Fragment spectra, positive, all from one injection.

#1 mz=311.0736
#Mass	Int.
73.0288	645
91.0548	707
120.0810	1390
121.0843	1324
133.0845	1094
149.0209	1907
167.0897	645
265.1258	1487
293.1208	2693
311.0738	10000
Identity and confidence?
Neutral losses: C6H10O5 to 149.0209. Fragments with one fitting formula: 120.0810 C8H10N+, 91.0548 C7H7+, 73.0288 C3H5O2+. Commonly read as 120.0810 (phenylalanine immonium), 91.0548 (benzyl or tropylium), though other structures fit. Retention time: 45 s.

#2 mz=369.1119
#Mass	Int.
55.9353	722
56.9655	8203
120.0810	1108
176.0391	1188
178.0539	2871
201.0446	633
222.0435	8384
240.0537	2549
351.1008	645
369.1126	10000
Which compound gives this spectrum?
Fragments with one fitting formula: 120.0810 C8H10N+. Retention time: 43 s.

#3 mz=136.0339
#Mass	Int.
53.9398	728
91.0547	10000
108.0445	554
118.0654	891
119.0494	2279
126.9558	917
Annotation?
Fragments with one fitting formula: 91.0547 C7H7+. Commonly read as 91.0547 (benzyl or tropylium), though other structures fit. Retention time: 39 s.

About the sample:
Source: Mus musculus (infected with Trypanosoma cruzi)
Mass spectrometer: Q Exactive
Study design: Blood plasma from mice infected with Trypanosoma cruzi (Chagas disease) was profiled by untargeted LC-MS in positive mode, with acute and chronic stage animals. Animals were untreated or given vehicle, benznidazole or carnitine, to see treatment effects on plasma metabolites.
Extract: methanol (100%)
Treatment: carnitine
Material: blood plasma
Health: acute Chagas disease
Method: polar C18, positive mode, Q Exactive
Latitude and longitude as deposited: 35.19 N, 97.44 W
Data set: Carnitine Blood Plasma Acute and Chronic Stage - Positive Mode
